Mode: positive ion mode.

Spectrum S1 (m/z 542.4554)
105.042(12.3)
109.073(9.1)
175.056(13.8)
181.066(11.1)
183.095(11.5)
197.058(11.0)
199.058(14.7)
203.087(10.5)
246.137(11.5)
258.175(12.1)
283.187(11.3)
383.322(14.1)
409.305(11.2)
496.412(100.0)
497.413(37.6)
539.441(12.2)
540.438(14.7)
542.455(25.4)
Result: Precursor loses C2H6O to 496.412. Elutes at 7.8 min.

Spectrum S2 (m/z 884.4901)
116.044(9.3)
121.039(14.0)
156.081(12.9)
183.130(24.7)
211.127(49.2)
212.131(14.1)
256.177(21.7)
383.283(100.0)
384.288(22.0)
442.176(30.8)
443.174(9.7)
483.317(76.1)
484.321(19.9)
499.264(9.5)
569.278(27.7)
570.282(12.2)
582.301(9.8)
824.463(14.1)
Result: Fragments with one fitting formula: 156.081 C11H10N+. Elutes at 3.3 min.

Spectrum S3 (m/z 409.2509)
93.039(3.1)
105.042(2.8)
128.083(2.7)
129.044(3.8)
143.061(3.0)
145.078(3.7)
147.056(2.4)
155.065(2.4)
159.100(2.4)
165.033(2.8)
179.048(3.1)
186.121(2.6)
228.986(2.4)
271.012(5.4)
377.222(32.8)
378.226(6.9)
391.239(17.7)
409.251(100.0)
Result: Precursor loses H2O to 391.239. Fragments with one fitting formula: 143.061 C9H7N2+. Ranked ion formulas (unconfirmed): C25H33N2O3+ (score 0.18, explains 44%). Elutes at 3.0 min.

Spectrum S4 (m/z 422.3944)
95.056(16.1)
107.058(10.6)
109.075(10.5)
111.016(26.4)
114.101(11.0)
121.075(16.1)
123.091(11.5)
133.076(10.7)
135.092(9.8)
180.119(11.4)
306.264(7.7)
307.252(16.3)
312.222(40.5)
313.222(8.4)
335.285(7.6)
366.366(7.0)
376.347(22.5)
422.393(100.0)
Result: Fragments with one fitting formula: 135.092 C8H11N2+, 133.076 C8H9N2+. Elutes at 6.9 min.

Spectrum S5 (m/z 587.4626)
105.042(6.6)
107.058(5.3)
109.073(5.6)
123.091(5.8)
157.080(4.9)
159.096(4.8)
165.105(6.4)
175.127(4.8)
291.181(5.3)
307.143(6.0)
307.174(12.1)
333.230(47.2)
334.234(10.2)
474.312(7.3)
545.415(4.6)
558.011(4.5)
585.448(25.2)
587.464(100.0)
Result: Unassigned. Elutes at 7.5 min.

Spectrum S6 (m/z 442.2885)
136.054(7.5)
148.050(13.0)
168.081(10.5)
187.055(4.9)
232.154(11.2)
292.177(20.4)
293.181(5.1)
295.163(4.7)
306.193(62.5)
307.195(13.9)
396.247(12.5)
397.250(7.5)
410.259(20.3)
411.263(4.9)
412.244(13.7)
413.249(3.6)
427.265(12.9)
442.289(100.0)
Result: Precursor loses C2H6O to 396.247. Fragments with one fitting formula: 148.050 C7H6N3O+. Elutes at 3.0 min.

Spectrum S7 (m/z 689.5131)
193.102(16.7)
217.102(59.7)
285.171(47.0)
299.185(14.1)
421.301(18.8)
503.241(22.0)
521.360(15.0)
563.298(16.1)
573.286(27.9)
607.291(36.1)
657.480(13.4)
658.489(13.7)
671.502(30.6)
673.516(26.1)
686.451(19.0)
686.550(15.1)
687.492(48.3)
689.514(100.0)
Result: Precursor loses H2O to 671.502. Elutes at 6.5 min.

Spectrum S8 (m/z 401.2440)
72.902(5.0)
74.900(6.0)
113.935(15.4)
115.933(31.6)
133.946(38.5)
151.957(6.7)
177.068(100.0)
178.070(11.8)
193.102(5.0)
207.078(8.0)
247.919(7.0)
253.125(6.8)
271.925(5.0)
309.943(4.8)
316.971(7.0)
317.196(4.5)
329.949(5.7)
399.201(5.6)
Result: Ion formula probably C23H33N2O4+. This scan alone may not settle the call. Elutes at 1.2 min.

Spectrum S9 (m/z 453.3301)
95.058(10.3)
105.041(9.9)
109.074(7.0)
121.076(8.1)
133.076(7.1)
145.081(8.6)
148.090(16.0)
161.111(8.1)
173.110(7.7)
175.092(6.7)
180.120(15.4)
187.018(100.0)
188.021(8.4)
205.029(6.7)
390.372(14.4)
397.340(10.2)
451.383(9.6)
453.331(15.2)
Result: Fragments with one fitting formula: 133.076 C8H9N2+, 121.076 C7H9N2+. Elutes at 6.9 min.

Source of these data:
Organism: Moorena bouillonii
Mass spectrometer: impact HD
Latitude and longitude as deposited: 15.16 N, 145.70 E
Setting: Saipan
Material: cyanobacterial biomass
Extract: dichloromethane-methanol (2:1)
Shrimp association: shrimp
Data set: Moorena bouillonii extracts
Keywords: Cyanobacterium, Moorena bouillonii
